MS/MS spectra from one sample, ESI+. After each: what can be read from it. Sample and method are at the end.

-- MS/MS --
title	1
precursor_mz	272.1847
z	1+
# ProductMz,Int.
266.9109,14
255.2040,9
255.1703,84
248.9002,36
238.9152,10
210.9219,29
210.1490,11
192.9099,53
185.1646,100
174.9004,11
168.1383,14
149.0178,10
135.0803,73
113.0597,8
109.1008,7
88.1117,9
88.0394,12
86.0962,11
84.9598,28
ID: Composition C14H26NO4+; not identified further. A better scan would help confirm this. RT = 2.8 min

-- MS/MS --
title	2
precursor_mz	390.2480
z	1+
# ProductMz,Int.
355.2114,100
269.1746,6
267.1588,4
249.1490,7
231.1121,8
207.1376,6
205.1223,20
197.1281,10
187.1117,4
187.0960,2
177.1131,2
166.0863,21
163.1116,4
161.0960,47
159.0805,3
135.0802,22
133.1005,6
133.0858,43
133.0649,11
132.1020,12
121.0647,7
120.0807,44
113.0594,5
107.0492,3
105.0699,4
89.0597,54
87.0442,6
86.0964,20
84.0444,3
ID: Tentative composition C19H36NO7+. The call may need more than this one scan. RT = 2.8 min.
Peak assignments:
m/z 355.2114 C19H31O6+ (loss of H2O + NH3)
m/z 269.1746 C15H25O4+
m/z 207.1376 C13H19O2+
m/z 205.1223 C13H17O2+
m/z 187.1117 C13H15O+
m/z 166.0863 C9H12NO2+
m/z 161.0960 C11H13O+
m/z 135.0802 C9H11O+
m/z 133.1005 C10H13+
m/z 133.0858 C6H13O3+
m/z 133.0649 C9H9O+
m/z 132.1020 C6H14NO2+
m/z 121.0647 C8H9O+
m/z 120.0807 C8H10N+
m/z 113.0594 C6H9O2+
m/z 105.0699 C8H9+
m/z 89.0597 C4H9O2+
m/z 87.0442 C4H7O2+
m/z 86.0964 C5H12N+

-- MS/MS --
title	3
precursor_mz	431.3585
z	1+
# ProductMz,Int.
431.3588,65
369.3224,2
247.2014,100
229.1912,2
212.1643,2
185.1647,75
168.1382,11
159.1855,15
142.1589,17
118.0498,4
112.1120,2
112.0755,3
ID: Fragments with one fitting formula: 168.1382 C10H18NO+, 159.1855 C9H23N2+, 142.1589 C9H20N+. Tentative formulas, best first: C22H47N4O4+ 0.26. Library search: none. RT = 2.9 min

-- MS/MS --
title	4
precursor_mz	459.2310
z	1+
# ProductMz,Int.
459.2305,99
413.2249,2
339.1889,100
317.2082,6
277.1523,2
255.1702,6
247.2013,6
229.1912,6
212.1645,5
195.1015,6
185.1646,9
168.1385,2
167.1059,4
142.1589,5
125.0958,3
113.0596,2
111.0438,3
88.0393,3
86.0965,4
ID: Likely formula C19H36N2O9 ([M+Na]+, ion C19H36N2NaO9+). This ion alone may not settle the call. RT = 2.8 min.
Peak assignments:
m/z 459.2305 C19H36N2NaO9+ precursor
m/z 339.1889 C15H28N2NaO5+
m/z 317.2082 C18H30NaO3+
m/z 255.1702 C13H23N2O3+
m/z 247.2013 C12H27N2O3+
m/z 229.1912 C12H25N2O2+
m/z 212.1645 C12H22NO2+
m/z 195.1015 C11H15O3+
m/z 185.1646 C10H21N2O+
m/z 142.1589 C9H20N+

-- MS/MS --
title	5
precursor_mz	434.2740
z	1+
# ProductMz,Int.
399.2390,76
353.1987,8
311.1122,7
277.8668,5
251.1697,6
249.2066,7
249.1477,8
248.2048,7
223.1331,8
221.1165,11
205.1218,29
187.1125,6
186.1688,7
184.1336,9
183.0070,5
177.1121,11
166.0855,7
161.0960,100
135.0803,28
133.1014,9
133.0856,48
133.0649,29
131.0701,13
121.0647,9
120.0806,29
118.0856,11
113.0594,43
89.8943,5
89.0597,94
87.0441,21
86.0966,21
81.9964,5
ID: Composition C21H40NO8+; not identified further. A better scan would help confirm this. RT = 2.8 min.
Peak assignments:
m/z 249.2066 C13H29O4+
m/z 223.1331 C13H19O3+
m/z 221.1165 C13H17O3+
m/z 205.1218 C13H17O2+
m/z 184.1336 C10H18NO2+
m/z 177.1121 C8H17O4+
m/z 166.0855 C9H12NO2+
m/z 161.0960 C11H13O+
m/z 135.0803 C9H11O+
m/z 133.1014 C10H13+
m/z 133.0856 C6H13O3+
m/z 133.0649 C9H9O+
m/z 131.0701 C6H11O3+
m/z 121.0647 C8H9O+
m/z 113.0594 C6H9O2+
m/z 89.0597 C4H9O2+
m/z 87.0441 C4H7O2+

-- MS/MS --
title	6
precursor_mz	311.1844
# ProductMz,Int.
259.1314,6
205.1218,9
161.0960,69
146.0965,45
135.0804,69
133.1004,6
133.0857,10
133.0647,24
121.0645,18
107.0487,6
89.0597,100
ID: Tentative composition C17H27O5+. RT = 2.7 min.
Peak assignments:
m/z 205.1218 C13H17O2+
m/z 161.0960 C11H13O+
m/z 135.0804 C9H11O+
m/z 133.1004 C10H13+
m/z 133.0647 C9H9O+
m/z 121.0645 C8H9O+
m/z 107.0487 C7H7O+

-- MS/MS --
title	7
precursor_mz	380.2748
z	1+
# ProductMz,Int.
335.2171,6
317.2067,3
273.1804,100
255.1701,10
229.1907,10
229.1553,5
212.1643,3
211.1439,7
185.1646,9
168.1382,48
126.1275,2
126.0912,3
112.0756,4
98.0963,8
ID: Fragments with one fitting formula: 168.1382 C10H18NO+, 98.0963 C6H12N+. No confident formula. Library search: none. RT = 2.7 min

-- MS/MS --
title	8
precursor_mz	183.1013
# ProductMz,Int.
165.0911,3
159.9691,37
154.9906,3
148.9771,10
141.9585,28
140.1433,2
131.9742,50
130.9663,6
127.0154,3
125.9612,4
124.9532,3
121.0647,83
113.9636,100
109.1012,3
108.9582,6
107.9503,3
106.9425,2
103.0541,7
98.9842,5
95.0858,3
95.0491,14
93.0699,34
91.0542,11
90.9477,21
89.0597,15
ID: Composition C10H15O3+; not identified further. A better scan would help confirm this. Much of the strong signal is not assigned to this ion. RT = 2.6 min

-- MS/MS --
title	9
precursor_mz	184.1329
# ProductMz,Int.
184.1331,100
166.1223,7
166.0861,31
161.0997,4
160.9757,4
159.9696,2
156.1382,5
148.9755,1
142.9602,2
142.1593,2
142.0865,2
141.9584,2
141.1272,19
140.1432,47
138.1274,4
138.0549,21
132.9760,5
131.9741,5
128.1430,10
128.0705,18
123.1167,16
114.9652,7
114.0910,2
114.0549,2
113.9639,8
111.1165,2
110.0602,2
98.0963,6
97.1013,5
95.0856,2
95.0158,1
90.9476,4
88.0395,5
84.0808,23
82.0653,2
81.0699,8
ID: Likely formula C10H17NO2 ([M+H]+, ion C10H18NO2+). RT = 2.9 min.
Peak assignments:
m/z 184.1331 C10H18NO2+ precursor
m/z 166.1223 C10H16NO+ (loss of H2O)
m/z 156.1382 C9H18NO+ (loss of CO)
m/z 142.0865 C7H12NO2+ (loss of C3H6)
m/z 141.1272 C9H17O+ (loss of HNCO)
m/z 140.1432 C9H18N+ (loss of CO2)
m/z 138.1274 C9H16N+ (loss of CH2O2)
m/z 128.1430 C8H18N+ (loss of C2O2)
m/z 128.0705 C6H10NO2+ (loss of C4H8)
m/z 123.1167 C9H15+ (loss of CH3NO2)
m/z 114.0549 C5H8NO2+ (loss of C5H10)
m/z 111.1165 C8H15+ (loss of C2H3NO2)
m/z 98.0963 C6H12N+ (loss of C4H6O2)
m/z 97.1013 C7H13+ (loss of C3H5NO2)
m/z 88.0395 C3H6NO2+ (loss of C7H12)
m/z 84.0808 C5H10N+
m/z 81.0699 C6H9+

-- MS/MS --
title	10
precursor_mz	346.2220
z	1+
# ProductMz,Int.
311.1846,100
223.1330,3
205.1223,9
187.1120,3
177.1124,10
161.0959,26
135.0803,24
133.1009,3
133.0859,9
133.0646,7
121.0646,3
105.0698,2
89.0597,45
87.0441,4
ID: Likely formula C17H28O6 ([M+NH4]+, ion C17H32NO6+). RT = 2.7 min.
Peak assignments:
m/z 311.1846 C17H27O5+ (loss of H2O + NH3)
m/z 177.1124 C8H17O4+
m/z 161.0959 C11H13O+
m/z 135.0803 C9H11O+
m/z 133.0859 C6H13O3+
m/z 133.0646 C9H9O+
m/z 89.0597 C4H9O2+
m/z 87.0441 C4H7O2+

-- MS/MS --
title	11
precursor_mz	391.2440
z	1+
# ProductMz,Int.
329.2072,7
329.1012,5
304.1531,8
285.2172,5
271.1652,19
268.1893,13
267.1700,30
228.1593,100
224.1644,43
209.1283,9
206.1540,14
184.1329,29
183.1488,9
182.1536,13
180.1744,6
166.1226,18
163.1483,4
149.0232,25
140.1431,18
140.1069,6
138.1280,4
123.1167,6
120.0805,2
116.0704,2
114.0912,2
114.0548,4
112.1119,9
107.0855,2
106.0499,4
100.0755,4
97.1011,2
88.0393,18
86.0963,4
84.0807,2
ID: Fragments with one fitting formula: 166.1226 C10H16NO+, 140.1431 C9H18N+, 140.1069 C8H14NO+, 123.1167 C9H15+, 112.1119 C7H14N+, 88.0393 C3H6NO2+. Tentative formulas, best first: C18H35N2O7+ 0.14. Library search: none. RT = 2.7 min

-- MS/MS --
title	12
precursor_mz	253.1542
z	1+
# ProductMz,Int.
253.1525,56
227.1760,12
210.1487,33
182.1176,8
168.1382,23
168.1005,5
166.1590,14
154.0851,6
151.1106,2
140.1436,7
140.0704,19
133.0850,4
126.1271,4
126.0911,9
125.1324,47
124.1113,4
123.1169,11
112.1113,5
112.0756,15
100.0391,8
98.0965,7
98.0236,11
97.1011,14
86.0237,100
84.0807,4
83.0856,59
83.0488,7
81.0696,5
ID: Mass differences fit HNCO to 210.1487. Tentative formulas, best first: C13H21N2O3+ 0.65. If right, neutral C13H20N2O3, [M+H]+. Under C13H21N2O3+: assigned ions: 210.1487 C12H20NO2+, 182.1176 C10H16NO2+, 168.1382 C10H18NO+, 166.1590 C11H20N+, 154.0851 C8H12NO2+, 140.1436 C9H18N+, 140.0704 C7H10NO2+, 126.1271 C8H16N+, 126.0911 C7H12NO+, 125.1324 C9H17+, 124.1113 C8H14N+, 123.1169 C9H15+, 112.1113 C7H14N+, 112.0756 C6H10NO+, 100.0391 C4H6NO2+, 98.0965 C6H12N+, 98.0236 C4H4NO2+, 97.1011 C7H13+, 86.0237 C3H4NO2+, 83.0856 C6H11+, 83.0488 C5H7O+, 81.0696 C6H9+. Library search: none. RT = 2.6 min

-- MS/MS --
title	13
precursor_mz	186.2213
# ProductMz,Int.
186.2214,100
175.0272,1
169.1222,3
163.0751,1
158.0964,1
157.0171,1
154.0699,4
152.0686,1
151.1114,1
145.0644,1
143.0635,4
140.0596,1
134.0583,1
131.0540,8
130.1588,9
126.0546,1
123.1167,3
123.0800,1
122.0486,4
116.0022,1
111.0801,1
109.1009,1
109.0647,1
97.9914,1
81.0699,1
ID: Composition C12H28N+; not identified further. RT = 2.8 min

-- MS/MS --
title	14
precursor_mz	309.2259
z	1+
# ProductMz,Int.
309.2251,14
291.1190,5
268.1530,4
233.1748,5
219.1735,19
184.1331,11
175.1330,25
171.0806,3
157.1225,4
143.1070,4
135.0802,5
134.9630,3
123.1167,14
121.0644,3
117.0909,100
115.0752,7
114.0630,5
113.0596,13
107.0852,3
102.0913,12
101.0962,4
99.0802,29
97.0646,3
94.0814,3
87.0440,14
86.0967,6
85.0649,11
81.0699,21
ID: Tentative composition C15H33O6+. A better scan would help confirm this. RT = 2.7 min.
Ranked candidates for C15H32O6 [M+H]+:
PPG (5), CC(O)COC(C)COC(C)COC(C)COC(C)CO (0.12)
something else (0.88)
Peak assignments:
m/z 309.2251 C15H33O6+ precursor
m/z 233.1748 C12H25O4+ (loss of C3H8O2)
m/z 219.1735 C15H23O+ (loss of H10O5)
m/z 175.1330 C9H19O3+
m/z 157.1225 C9H17O2+
m/z 135.0802 C9H11O+
m/z 123.1167 C9H15+
m/z 117.0909 C6H13O2+
m/z 115.0752 C6H11O2+
m/z 113.0596 C6H9O2+
m/z 101.0962 C6H13O+
m/z 99.0802 C6H11O+
m/z 87.0440 C4H7O2+
m/z 85.0649 C5H9O+
m/z 81.0699 C6H9+

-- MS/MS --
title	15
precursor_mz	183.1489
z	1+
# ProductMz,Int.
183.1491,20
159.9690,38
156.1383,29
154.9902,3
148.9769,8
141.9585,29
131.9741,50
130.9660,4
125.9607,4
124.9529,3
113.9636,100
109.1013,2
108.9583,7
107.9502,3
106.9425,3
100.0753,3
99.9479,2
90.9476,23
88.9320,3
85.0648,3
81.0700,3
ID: Tentative composition C10H19N2O+. A better scan would help confirm this. Much of the strong signal is not assigned to this ion. RT = 2.8 min

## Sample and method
Organism: Homo sapiens
Acquired on: Q Exactive
Study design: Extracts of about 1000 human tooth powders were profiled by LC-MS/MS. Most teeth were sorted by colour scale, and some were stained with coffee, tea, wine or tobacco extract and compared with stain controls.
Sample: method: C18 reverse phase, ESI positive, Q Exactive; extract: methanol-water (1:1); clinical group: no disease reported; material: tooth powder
Dataset: phase2 1000 teeth
Tags: Teeth, Stains
MassIVE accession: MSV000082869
